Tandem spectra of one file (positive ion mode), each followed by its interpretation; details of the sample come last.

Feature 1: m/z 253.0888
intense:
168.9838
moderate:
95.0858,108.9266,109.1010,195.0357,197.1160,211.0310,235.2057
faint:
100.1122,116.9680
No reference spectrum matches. Formula: undetermined. By mass alone: 109.1010 C8H13+, 95.0858 C7H11+. It comes off at 16.7 min.

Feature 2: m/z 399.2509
intense:
199.0727 [C6H16O5P+]
moderate:
98.9841 [H4O4P+],101.0961 [C6H13O+],111.0440 [C6H7O2+],143.0102 [C2H8O5P+],299.1613 [C12H28O6P+ loss of C6H12O],339.2522
faint:
129.0545 [C6H9O3+],296.2945,340.2563
Likely Tri(butoxyethyl)phosphate, CCCCOCCOP(=O)(OCCOCCCC)OCCOCCCC or a close isomer (C18H39O7P, [M+H]+). It comes off at 16.1 min.
Possible structures for C18H39O7P [M+H]+ (probability): Tri(butoxyethyl)phosphate, CCCCOCCOP(=O)(OCCOCCCC)OCCOCCCC 0.44 | none of these 0.56

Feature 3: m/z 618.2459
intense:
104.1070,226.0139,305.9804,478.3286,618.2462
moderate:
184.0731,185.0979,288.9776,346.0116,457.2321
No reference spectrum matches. Formula candidates: C26H46NNaO10PS+, score 0.17. By mass alone: 104.1070 C5H14NO+. Commonly read as 104.1070 (choline), though other structures fit. It comes off at 17.7 min.

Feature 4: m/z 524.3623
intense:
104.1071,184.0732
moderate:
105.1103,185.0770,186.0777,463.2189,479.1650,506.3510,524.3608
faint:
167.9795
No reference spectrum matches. Formula: undetermined. Precursor loses H2O to 506.3510. By mass alone: 104.1071 C5H14NO+. Commonly read as 104.1071 (choline), though other structures fit. It comes off at 19.2 min.

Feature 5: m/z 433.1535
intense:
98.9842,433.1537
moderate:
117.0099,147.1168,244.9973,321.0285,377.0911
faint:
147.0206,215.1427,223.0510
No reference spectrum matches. Formula candidates: C24H27NaO4P+, score 0.09. Precursor loses C4H8 to 377.0911. By mass alone: 147.1168 C11H15+. It comes off at 16.9 min.

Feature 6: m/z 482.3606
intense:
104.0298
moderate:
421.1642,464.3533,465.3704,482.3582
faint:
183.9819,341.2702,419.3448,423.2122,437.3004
Ion formula C24H53NO6P+; adduct and structure open. This scan alone may not settle the call. Much of the strong signal is not assigned to this ion. It comes off at 20.1 min.

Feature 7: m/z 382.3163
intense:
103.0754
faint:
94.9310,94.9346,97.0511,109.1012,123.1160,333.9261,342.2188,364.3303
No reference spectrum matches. Formula: undetermined. By mass alone: 109.1012 C8H13+, 103.0754 C5H11O2+. It comes off at 18.5 min.

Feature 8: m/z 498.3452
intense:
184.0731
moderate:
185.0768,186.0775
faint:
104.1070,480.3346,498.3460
Best ion formula, uncertain: C24H51NO7P+. What was isolated is the M+2 isotope of that ion. It comes off at 16.5 min.

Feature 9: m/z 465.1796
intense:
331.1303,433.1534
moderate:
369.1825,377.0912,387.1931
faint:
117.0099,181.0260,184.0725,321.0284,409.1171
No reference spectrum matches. Formula candidates: C20H35O8P2+, score 0.60. The first would be C20H34O8P2 as [M+H]+. Assuming C20H35O8P2+: assigned ions: 433.1534 C19H31O7P2+, 409.1171 C16H27O8P2+, 377.0912 C15H23O7P2+, 369.1825 C19H30O5P+, 321.0284 C11H15O7P2+, 181.0260 C5H10O5P+. Precursor loses CH4O to 433.1534. It comes off at 16.5 min.

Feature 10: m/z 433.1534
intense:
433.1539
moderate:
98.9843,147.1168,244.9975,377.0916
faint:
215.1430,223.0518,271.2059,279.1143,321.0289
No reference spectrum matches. Formula candidates: C24H27NaO4P+, score 0.09. Precursor loses C4H8 to 377.0916. By mass alone: 147.1168 C11H15+. It comes off at 19.1 min.

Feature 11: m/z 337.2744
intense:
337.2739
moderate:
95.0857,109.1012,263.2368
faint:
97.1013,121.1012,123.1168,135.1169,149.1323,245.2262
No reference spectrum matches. Formula candidates: C21H37O3+, score 0.86. Assuming C21H37O3+: fragments: 263.2368 C18H31O+, 245.2262 C18H29+, 149.1323 C11H17+, 135.1169 C10H15+, 123.1168 C9H15+, 121.1012 C9H13+, 109.1012 C8H13+, 97.1013 C7H13+, 95.0857 C7H11+. It comes off at 20.5 min.

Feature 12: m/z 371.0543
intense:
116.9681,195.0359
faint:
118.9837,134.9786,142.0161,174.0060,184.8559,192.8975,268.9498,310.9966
Likely metal adduct ion. It comes off at 18.6 min.

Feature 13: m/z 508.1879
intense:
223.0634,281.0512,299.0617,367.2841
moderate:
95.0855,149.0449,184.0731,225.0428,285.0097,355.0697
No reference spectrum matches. Formula: undetermined. By mass alone: 95.0855 C7H11+. It comes off at 19.2 min.

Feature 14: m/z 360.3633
intense:
119.0856 [C9H11+],360.3627 [C25H46N+ (precursor)]
moderate:
240.2688 [C16H34N+ loss of C9H12]
faint:
242.2843 [C16H36N+ loss of C9H10]
[M]+ of C25H46N; a weak lead is (4-ethylphenyl)methyl-dimethyl-tetradecylazanium, CCCCCCCCCCCCCC[N+](C)(C)Cc1ccc(CC)cc1 or something close to it. Class: Benzene and substituted derivatives. It comes off at 20.4 min.
Possible structures for C25H46N [M]+ (probability): (4-ethylphenyl)methyl-dimethyl-tetradecylazanium, CCCCCCCCCCCCCC[N+](C)(C)Cc1ccc(CC)cc1 0.37 | none of these 0.63

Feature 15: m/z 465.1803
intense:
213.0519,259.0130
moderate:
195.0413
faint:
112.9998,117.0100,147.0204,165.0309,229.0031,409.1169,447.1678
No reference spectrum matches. Formula candidates: C20H35O8P2+, score 0.38. It comes off at 19.0 min.

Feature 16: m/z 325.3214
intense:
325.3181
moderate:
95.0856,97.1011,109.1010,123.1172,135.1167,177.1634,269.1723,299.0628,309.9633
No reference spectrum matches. Formula: undetermined. By mass alone: 123.1172 C9H15+, 109.1010 C8H13+, 97.1011 C7H13+, 95.0856 C7H11+. It comes off at 20.0 min.

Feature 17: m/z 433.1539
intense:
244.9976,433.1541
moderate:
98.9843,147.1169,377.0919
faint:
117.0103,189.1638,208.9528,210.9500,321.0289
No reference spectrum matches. Formula: undetermined. Precursor loses C4H8 to 377.0919. By mass alone: 147.1169 C11H15+. It comes off at 20.5 min.

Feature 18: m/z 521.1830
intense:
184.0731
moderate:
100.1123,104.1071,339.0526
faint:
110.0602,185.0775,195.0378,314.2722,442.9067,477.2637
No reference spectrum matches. Formula: undetermined. By mass alone: 110.0602 C6H8NO+, 104.1071 C5H14NO+, 100.1123 C6H14N+. Commonly read as 104.1071 (choline), though other structures fit. It comes off at 19.8 min.

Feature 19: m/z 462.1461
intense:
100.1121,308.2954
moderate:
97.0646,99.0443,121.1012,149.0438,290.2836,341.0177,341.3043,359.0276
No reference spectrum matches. Formula: undetermined. By mass alone: 121.1012 C9H13+, 100.1121 C6H14N+, 99.0443 C5H7O2+. It comes off at 18.9 min.

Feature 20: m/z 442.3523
intense:
442.3529 [C25H48NO5+ (precursor)]
moderate:
95.0854 [C7H11+],100.1121 [C6H14N+],144.1012 [C7H14NO2+],145.0495 [C6H9O4+]
faint:
97.1011 [C7H13+],103.0395 [C4H7O3+],109.1010 [C8H13+],123.1172 [C9H15+],313.1224
Best ion formula, uncertain: C25H48NO5+. It comes off at 16.4 min.

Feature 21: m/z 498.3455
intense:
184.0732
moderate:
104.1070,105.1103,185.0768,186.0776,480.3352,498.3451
Best ion formula, uncertain: C24H51NO7P+. What was isolated is the M+2 isotope of that ion. It comes off at 17.5 min.

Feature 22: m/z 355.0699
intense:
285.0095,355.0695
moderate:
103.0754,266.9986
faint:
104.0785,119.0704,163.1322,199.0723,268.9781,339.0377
Likely siloxane background ion. It comes off at 19.6 min.

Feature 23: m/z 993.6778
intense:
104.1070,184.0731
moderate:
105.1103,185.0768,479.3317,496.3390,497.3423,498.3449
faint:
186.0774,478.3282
Best ion formula, uncertain: C48H101N2O14P2+. What was isolated is the M+2 isotope of that ion. It comes off at 17.8 min.

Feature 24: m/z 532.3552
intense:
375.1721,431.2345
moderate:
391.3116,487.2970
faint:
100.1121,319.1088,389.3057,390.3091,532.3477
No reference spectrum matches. Formula candidates: C31H51NO4P+, score 0.13. Precursor loses C2H7N to 487.2970. By mass alone: 100.1121 C6H14N+. It comes off at 18.4 min.

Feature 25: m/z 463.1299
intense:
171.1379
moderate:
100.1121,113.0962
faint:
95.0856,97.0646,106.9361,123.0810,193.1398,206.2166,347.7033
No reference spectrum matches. Formula: undetermined. By mass alone: 171.1379 C10H19O2+, 123.0810 C8H11O+, 113.0962 C7H13O+, 100.1121 C6H14N+, 95.0856 C7H11+. It comes off at 19.4 min.

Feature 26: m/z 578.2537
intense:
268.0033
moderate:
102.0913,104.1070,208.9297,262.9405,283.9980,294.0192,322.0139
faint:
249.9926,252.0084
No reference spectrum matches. Formula: undetermined. By mass alone: 104.1070 C5H14NO+, 102.0913 C5H12NO+. Commonly read as 104.1070 (choline), though other structures fit. It comes off at 16.7 min.

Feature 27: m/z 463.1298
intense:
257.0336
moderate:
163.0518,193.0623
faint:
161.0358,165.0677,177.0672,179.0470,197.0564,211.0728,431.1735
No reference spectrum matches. Formula candidates: C25H20FN2O6+, score 0.10. It comes off at 19.9 min.

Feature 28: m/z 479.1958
intense:
273.0284 [C7H15O7P2+]
moderate:
117.0100,127.0154 [C2H8O4P+],147.0204 [C5H8O3P+],179.0464 [C6H12O4P+],209.0570 [C7H14O5P+],227.0676,243.0177 [C6H13O6P2+],353.1874 [C19H30O4P+ loss of C2H7O4P],479.1945 [C21H37O8P2+ (precursor)]
Likely formula C21H36O8P2 ([M+H]+, ion C21H37O8P2+). It comes off at 20.2 min.
Possible structures for C21H36O8P2 [M+H]+ (probability): COP(=O)(OC)OCC1(CO)COP(Oc2ccc(C(C)(C)C)cc2C(C)(C)C)OC1 (in silico) 0.13 | none of these 0.87

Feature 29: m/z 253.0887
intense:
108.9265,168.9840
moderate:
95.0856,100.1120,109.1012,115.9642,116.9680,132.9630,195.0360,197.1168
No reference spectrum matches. Formula: undetermined. By mass alone: 109.1012 C8H13+, 95.0856 C7H11+. It comes off at 15.7 min.

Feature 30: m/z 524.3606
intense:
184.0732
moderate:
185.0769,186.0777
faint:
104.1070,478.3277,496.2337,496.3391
Best ion formula, uncertain: C26H53NO7P+. What was isolated is the M+2 isotope of that ion. It comes off at 18.0 min.

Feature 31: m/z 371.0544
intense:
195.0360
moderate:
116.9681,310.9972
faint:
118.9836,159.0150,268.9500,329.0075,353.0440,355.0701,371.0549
Likely metal adduct ion. It comes off at 17.5 min.

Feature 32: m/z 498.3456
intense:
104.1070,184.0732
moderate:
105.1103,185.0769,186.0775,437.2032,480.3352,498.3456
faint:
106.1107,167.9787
Best ion formula, uncertain: C24H51NO7P+. What was isolated is the M+2 isotope of that ion. It comes off at 18.7 min.

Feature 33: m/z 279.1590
intense:
149.0232 [C8H5O3+ loss of C8H18O]
moderate:
109.1013 [C8H13+ loss of C8H10O4],261.2210
faint:
95.0858 [C7H11+ loss of C9H12O4],106.8448,121.1016 [C9H13+ loss of C7H10O4],173.1359,216.0088
Likely formula C16H22O4 ([M+H]+, ion C16H23O4+). Class: Benzene and substituted derivatives. It comes off at 15.9 min.
Possible structures for C16H22O4 [M+H]+ (probability): Dibutyl phthalate, CCCCOC(=O)c1ccccc1C(=O)OCCCC 0.30 | Diisobutyl phthalate, CC(C)COC(=O)c1ccccc1C(=O)OCC(C)C 0.07 | MEHP, CCCCC(CC)COC(=O)c1ccccc1C(=O)O 0.05 | none of these 0.58

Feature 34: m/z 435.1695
intense:
183.0415,229.0024 [C5H11O6P2+]
moderate:
98.9842 [H4O4P+],117.0100,165.0310 [C5H10O4P+]
faint:
147.0204 [C5H8O3P+],210.9501,379.1066 [C15H25O7P2+ loss of C4H8],417.1587,435.1673 [C19H33O7P2+ (precursor)]
Likely formula C19H32O7P2 ([M+H]+, ion C19H33O7P2+). It comes off at 18.4 min.
Possible structures for C19H32O7P2 [M+H]+ (probability): CC(C)(C)c1ccc(OP2OCC(CO)(COP(O)O)CO2)c(C(C)(C)C)c1 (in silico) 0.18 | none of these 0.82

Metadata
Source: Mus musculus
Acquired on: LTQ Orbitrap Velos Pro
Preparation in this study: Lung homogenized in ammonium bicarbonate; MPLEx chloroform/methanol extraction, lipid (organic) phase analysed by LC-MS/MS on LTQ Orbitrap Velos Pro, positive mode.
Method: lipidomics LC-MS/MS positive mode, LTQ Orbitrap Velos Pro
Material: lung
Time: 4 days
Study: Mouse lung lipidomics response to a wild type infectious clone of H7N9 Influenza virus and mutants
Keywords: omics, lipidomics, H7N9
